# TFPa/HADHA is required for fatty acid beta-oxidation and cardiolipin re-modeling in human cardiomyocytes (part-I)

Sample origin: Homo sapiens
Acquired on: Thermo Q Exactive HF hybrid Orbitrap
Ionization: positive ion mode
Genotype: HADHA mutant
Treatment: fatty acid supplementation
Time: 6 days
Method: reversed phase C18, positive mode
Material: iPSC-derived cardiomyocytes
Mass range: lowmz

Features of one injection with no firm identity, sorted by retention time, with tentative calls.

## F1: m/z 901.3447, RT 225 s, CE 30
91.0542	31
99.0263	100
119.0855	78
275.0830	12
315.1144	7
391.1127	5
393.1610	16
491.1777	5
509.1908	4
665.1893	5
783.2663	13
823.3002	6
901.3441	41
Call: Small ions: 119.0855 C9H11+, 91.0542 C7H7+. Often a marker: 91.0542 (benzyl or tropylium); isomers are possible. Formula: undetermined. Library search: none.

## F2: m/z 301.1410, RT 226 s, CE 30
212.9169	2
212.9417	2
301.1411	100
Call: The ion is C16H22NaO4+. Another ion of the same compound would help confirm this.

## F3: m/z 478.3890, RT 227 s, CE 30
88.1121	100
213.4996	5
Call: Tentative composition C29H52NO4+. Confidence 0.81.
Peak formulas, by exact mass: 88.1121 C5H14N+

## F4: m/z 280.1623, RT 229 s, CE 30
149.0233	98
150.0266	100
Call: The ion is C16H23O4+. The selected precursor is its M+1 isotope peak.

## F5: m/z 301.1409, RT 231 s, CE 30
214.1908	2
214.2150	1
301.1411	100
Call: The ion is C16H22NaO4+. Another ion of the same compound would help confirm this.

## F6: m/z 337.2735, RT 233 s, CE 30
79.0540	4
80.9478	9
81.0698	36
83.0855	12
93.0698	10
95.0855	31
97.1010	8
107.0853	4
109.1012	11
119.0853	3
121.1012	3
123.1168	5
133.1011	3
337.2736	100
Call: Tentatively the lipid MG 18:2 (C21H38O4, [M+H-H2O]+). Confidence 0.57.
Peak formulas, by exact mass: 337.2736 C21H37O3+ (precursor) | 133.1011 C10H13+ | 123.1168 C9H15+ | 121.1012 C9H13+ | 119.0853 C9H11+ | 109.1012 C8H13+ | 107.0853 C8H11+ | 97.1010 C7H13+ | 95.0855 C7H11+ | 93.0698 C7H9+ | 83.0855 C6H11+ | 81.0698 C6H9+ | 79.0540 C6H7+

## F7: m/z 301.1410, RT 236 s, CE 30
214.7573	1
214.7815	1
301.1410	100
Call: The ion is C16H22NaO4+. Another ion of the same compound would help confirm this.

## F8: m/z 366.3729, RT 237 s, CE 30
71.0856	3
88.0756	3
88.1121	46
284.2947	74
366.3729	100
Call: Ion C24H48NO+, likely [M+H]+ of C24H47NO; structure open. Confidence 0.73. The spectrum may be mixed.
Peak formulas, by exact mass: 366.3729 C24H48NO+ (precursor) | 284.2947 C18H38NO+ (loss of C6H10) | 88.1121 C5H14N+ | 88.0756 C4H10NO+ | 71.0856 C5H11+
Candidates for C24H47NO [M+H]+, with the chance of each: N-cyclohexyloctadecanamide, CCCCCCCCCCCCCCCCCC(=O)NC1CCCCC1: 0.30 | amylamine-C19:1, CCCCCCCCC=CCCCCCCCCC(=O)NCCCCC: 0.04 | other: 0.66
